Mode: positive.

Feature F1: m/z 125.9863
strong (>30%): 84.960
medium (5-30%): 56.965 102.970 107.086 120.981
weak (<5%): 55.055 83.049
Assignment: Probably not a sample metabolite as such: calcium adduct ion, CaC3H4NO2+. Eluted at 0.8 min.

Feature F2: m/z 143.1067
strong (>30%): 71.049 [C4H7O+ (loss of C4H8O)] 84.960 85.065 [C5H9O+ (loss of C3H6O)] 107.086 [C8H11+ (loss of 2 H2O)]
medium (5-30%): 55.055 [C4H7+ (loss of C4H8O2)] 57.070 [C4H9+ (loss of C4H6O2)] 73.065 [C4H9O+ (loss of C4H6O)] 79.018 83.049 [C5H7O+ (loss of C3H8O)] 83.086 [C6H11+ (loss of C2H4O2)] 88.023 97.065 [C6H9O+ (loss of C2H6O)] 97.101 [C7H13+ (loss of CH2O2)] 102.970 120.024 120.981 125.096 [C8H13O+ (loss of H2O)] 143.107 [C8H15O2+ (precursor)]
Assignment: Likely formula C8H14O2 ([M+H]+, ion C8H15O2+). Eluted at 0.8 min.

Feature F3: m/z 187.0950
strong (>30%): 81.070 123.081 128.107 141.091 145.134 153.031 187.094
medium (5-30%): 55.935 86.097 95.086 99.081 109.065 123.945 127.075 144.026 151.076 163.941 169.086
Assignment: Small ions: 127.075 C7H11O2+, 109.065 C7H9O+, 99.081 C6H11O+, 95.086 C7H11+, 81.070 C6H9+. Eluted at 0.8 min.

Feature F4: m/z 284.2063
strong (>30%): 89.060 [C4H9O2+] 133.086 239.149 [C10H23O6+ (loss of C2H7N)]
medium (5-30%): 151.096 [C6H15O4+] 177.112
weak (<5%): 95.086 [C7H11+]
Assignment: [M+NH4]+ of C12H26O6; best candidate, uncertain: 3,6,9,12,15-Pentaoxaheptadecan-1-ol, CCOCCOCCOCCOCCOCCO. Eluted at 0.8 min.
Candidates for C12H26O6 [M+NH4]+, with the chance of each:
  3,6,9,12,15-Pentaoxaheptadecan-1-ol, CCOCCOCCOCCOCCOCCO 0.53
  none of these 0.47

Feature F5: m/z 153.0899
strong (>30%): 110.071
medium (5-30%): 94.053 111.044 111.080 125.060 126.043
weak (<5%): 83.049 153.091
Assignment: Likely formula C9H12O2 ([M+H]+, ion C9H13O2+). Eluted at 0.3 min.

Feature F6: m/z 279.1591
strong (>30%): 149.024 [C8H5O3+]
medium (5-30%): 57.070 [C4H9+] 95.085 [C7H11+]
weak (<5%): 167.033 [C8H7O4+]
Assignment: [M+H]+ of C16H22O4; a weak lead is MEHP, CCCCC(CC)COC(=O)c1ccccc1C(=O)O or something close to it. Eluted at 0.3 min.
Candidates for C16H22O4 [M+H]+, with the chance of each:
  MEHP, CCCCC(CC)COC(=O)c1ccccc1C(=O)O 0.33
  Octyl hydrogen phthalate, CCCCCCCCOC(=O)c1ccccc1C(=O)O 0.04
  none of these 0.63

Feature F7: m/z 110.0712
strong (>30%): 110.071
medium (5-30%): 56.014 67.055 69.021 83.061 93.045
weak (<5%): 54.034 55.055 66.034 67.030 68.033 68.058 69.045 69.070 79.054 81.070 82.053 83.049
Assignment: Likely formula C5H7N3 ([M+H]+, ion C5H8N3+). Eluted at 0.4 min.

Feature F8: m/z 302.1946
strong (>30%): 102.091 [C5H12NO+] 123.117 [C9H15+] 302.196 [C15H28NO5+ (precursor)]
medium (5-30%): 81.070 [C6H9+] 128.107 [C7H14NO+]
weak (<5%): 62.061 [C2H8NO+]
Assignment: [M+H]+ of C15H27NO5; best candidate, uncertain: CC1(C)CC(OC(=O)CCC(=O)O)CC(C)(C)N1CCO. Eluted at 0.8 min.
Candidates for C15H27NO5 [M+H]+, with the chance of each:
  CC1(C)CC(OC(=O)CCC(=O)O)CC(C)(C)N1CCO 0.65
  CC1(C)CC(O)CC(C)(C)N1CCOC(=O)CCC(=O)O 0.05
  CCON1C(C)(C)CC(OC(=O)CCC(=O)O)CC1(C)C 0.04
  CC(O)N1C(C)(C)CC(OC(=O)CCC(=O)O)CC1(C)C 0.03
  none of these 0.23

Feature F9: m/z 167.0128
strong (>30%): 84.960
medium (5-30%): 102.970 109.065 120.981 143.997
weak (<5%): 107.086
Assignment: Reads as inorganic or metal-containing ion. Eluted at 0.8 min.

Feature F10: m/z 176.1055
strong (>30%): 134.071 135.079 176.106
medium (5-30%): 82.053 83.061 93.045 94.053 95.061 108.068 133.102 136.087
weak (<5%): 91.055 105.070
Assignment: Best ion formula, uncertain: C9H15NNaO+. Another ion of the same compound would help confirm this. Eluted at 0.3 min.

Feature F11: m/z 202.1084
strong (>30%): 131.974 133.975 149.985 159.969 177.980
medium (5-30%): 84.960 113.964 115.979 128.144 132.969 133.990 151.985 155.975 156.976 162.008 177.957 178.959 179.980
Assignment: Best ion formula, uncertain: C9H16NO4+. This scan alone may not settle the call. Much of the strong signal is not assigned to this ion. Eluted at 0.5 min.

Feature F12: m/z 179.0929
strong (>30%): 137.082 [C6H9N4+ (loss of C2H2O)] 147.044
medium (5-30%): 68.050 [C4H6N+] 81.070 [C6H9+ (loss of C2H2N4O)] 95.060 [C5H7N2+ (loss of C3H4N2O)] 119.049 133.065 133.102 161.060 179.093 [C8H11N4O+ (precursor)]
weak (<5%): 91.054 105.070 120.056 [C6H6N3+ (loss of C2H5NO)]
Assignment: Likely formula C8H10N4O ([M+H]+, ion C8H11N4O+). This scan alone may not settle the call. Eluted at 0.5 min.

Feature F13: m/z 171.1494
strong (>30%): 72.045 [C3H6NO+ (loss of C6H13N)] 89.071 [C3H9N2O+ (loss of C6H10)] 148.977 171.149 [C9H19N2O+ (precursor)]
medium (5-30%): 55.055 [C4H7+] 83.086 [C6H11+ (loss of C3H8N2O)] 88.953 93.070 [C7H9+ (loss of C2H10N2O)] 97.065 [C6H9O+ (loss of C3H10N2)] 97.101 [C7H13+ (loss of C2H6N2O)] 107.086 [C8H11+ (loss of CH8N2O)] 111.044 111.080 [C7H11O+ (loss of C2H8N2)] 125.060 125.961 130.967 139.039 153.091
Assignment: [M+H]+ of C9H18N2O; best candidate, uncertain: 3-Cyclohexyl-1,1-dimethylurea, CN(C)C(=O)NC1CCCCC1. Eluted at 0.8 min.
Candidates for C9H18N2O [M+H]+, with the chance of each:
  3-Cyclohexyl-1,1-dimethylurea, CN(C)C(=O)NC1CCCCC1 0.56
  N,N,4,4,6-pentamethyl-5,6-dihydro-1,3-oxazin-2-amine, CC1CC(C)(C)N=C(N(C)C)O1 0.03
  none of these 0.41

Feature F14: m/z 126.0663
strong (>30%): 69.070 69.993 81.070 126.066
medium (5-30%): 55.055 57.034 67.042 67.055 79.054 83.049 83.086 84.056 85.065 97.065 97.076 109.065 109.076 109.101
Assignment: The ion is C5H8N3O+. This scan alone may not settle the call. Eluted at 0.4 min.

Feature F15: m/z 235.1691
strong (>30%): 235.169 [C15H23O2+ (precursor)]
medium (5-30%): 57.070 [C4H9+] 88.022 95.086 [C7H11+] 179.107 [C11H15O2+ (loss of C4H8)]
weak (<5%): 81.070 [C6H9+] 105.070 [C8H9+] 119.086 [C9H11+]
Assignment: [M+H]+ of C15H22O2; best candidate, uncertain: 3,5-Ditert-butyl-4-hydroxybenzaldehyde, CC(C)(C)c1cc(C=O)cc(C(C)(C)C)c1O. Eluted at 0.4 min.
Candidates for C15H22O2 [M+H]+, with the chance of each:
  3,5-Ditert-butyl-4-hydroxybenzaldehyde, CC(C)(C)c1cc(C=O)cc(C(C)(C)C)c1O 0.50
  3,5-Di-tert-butylsalicylaldehyde, CC(C)(C)c1cc(C=O)c(O)c(C(C)(C)C)c1 0.09
  none of these 0.41

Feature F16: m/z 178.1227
strong (>30%): 119.049 [C8H7O+ (loss of C3H9N)] 178.123 [C11H16NO+ (precursor)]
medium (5-30%): 58.066 [C3H8N+] 91.054 [C7H7+ (loss of C4H9NO)] 97.065 [C6H9O+ (loss of C5H7N)] 141.091
weak (<5%): 81.070 [C6H9+ (loss of C5H7NO)] 95.086 [C7H11+ (loss of C4H5NO)] 98.068 123.081 [C8H11O+ (loss of C3H5N)] 128.951 131.974 142.094 147.044 172.953
Assignment: [M]+ of C11H16NO; a weak lead is trimethyl(phenacyl)azanium, C[N+](C)(C)CC(=O)c1ccccc1 or something close to it. Eluted at 0.8 min.
Candidates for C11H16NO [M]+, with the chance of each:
  trimethyl(phenacyl)azanium, C[N+](C)(C)CC(=O)c1ccccc1 0.40
  none of these 0.60

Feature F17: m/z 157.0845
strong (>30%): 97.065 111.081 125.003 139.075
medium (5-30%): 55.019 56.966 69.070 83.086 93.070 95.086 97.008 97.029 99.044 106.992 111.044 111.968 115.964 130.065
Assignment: Small ions: 111.081 C7H11O+, 111.044 C6H7O2+, 99.044 C5H7O2+, 97.065 C6H9O+, 97.029 C5H5O2+, 95.086 C7H11+, 93.070 C7H9+, 83.086 C6H11+, 69.070 C5H9+. Eluted at 0.7 min.

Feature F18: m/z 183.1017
strong (>30%): 81.070 [C6H9+] 93.070 [C7H9+ (loss of C3H6O3)] 95.049 [C6H7O+ (loss of C4H8O2)] 95.086 [C7H11+ (loss of C3H4O3)] 99.044 [C5H7O2+ (loss of C5H8O)] 123.044 [C7H7O2+ (loss of C3H8O)] 123.081 [C8H11O+ (loss of C2H4O2)] 125.060 [C7H9O2+ (loss of C3H6O)] 137.097 [C9H13O+ (loss of CH2O2)] 155.070 [C8H11O3+ (loss of C2H4)] 165.092 [C10H13O2+ (loss of H2O)]
medium (5-30%): 67.055 [C5H7+] 71.049 [C4H7O+] 97.065 [C6H9O+ (loss of C4H6O2)] 109.101 [C8H13+ (loss of C2H2O3)] 140.047 [C7H8O3+•] 165.978 183.102 [C10H15O3+ (precursor)]
Assignment: The ion is C10H15O3+. This scan alone may not settle the call. Eluted at 0.3 min.

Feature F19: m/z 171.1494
strong (>30%): 72.045 [C3H6NO+ (loss of C6H13N)] 89.071 [C3H9N2O+ (loss of C6H10)] 171.149 [C9H19N2O+ (precursor)]
medium (5-30%): 55.055 [C4H7+] 57.070 [C4H9+] 69.070 [C5H9+] 83.086 [C6H11+ (loss of C3H8N2O)] 93.070 [C7H9+ (loss of C2H10N2O)] 95.086 [C7H11+ (loss of C2H8N2O)] 97.101 [C7H13+ (loss of C2H6N2O)] 107.086 [C8H11+ (loss of CH8N2O)] 111.044 125.096 [C8H13O+ (loss of CH6N2)] 139.039 155.034
Assignment: [M+H]+ of C9H18N2O; best candidate, uncertain: 3-Cyclohexyl-1,1-dimethylurea, CN(C)C(=O)NC1CCCCC1. Eluted at 0.4 min.
Candidates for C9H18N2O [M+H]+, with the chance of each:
  3-Cyclohexyl-1,1-dimethylurea, CN(C)C(=O)NC1CCCCC1 0.59
  none of these 0.41

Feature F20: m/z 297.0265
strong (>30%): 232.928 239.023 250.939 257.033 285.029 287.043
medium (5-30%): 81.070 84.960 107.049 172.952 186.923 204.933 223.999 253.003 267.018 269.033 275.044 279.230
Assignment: Reads as metal adduct ion. Eluted at 0.8 min.

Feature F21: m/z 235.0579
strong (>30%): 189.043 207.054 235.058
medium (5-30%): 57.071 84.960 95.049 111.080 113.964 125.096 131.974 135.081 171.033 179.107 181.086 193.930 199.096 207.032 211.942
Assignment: Best ion formula, uncertain: C10H12NaO5+. This scan alone may not settle the call. Much of the strong signal is not assigned to this ion. Eluted at 0.8 min.

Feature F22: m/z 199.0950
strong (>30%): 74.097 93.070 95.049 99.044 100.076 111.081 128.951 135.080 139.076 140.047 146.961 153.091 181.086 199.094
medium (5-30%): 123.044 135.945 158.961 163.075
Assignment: Mass differences fit 2 H2O to 163.075. Small ions: 123.044 C7H7O2+, 111.081 C7H11O+, 99.044 C5H7O2+, 95.049 C6H7O+, 93.070 C7H9+. Eluted at 0.7 min.

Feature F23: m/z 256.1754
strong (>30%): 89.060 [C4H9O2+] 133.086 239.149 [C10H23O6+ (loss of NH3)]
medium (5-30%): 84.960 140.068 176.939 177.112 [C8H17O4+ (loss of C2H9NO2)] 232.929 233.070 250.939
weak (<5%): 151.096 [C6H15O4+] 204.934
Assignment: Likely pentaethylene glycol, OCCOCCOCCOCCOCCO (C10H22O6, [M+NH4]+). Class: Organooxygen compounds. Eluted at 0.8 min.
Candidates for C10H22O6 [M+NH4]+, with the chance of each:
  pentaethylene glycol, OCCOCCOCCOCCOCCO 0.82
  none of these 0.18

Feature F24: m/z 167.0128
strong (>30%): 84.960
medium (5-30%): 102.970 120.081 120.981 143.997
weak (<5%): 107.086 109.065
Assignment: Probably not a sample metabolite as such: calcium adduct ion, CaC5H7N2O2+. This scan alone may not settle the call. Eluted at 0.7 min.

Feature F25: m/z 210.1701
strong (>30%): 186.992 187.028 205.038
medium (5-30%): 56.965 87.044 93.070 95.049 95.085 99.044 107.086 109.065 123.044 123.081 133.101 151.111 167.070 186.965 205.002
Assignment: Best ion formula, uncertain: C9H24NO4+. Another ion of the same compound would help confirm this. Much of the strong signal is not assigned to this ion. Eluted at 0.8 min.

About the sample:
Source: Homo sapiens
Mass spectrometer: Q Exactive
Study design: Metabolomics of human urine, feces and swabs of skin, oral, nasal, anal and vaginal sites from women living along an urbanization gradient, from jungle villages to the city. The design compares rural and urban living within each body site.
Extract: ethanol-water (9:1)
Method: C18 positive ESI, Q Exactive
Material: oral cavity
Clinical group: healthy
Project: Amerindians UrbanizationGradient
Repository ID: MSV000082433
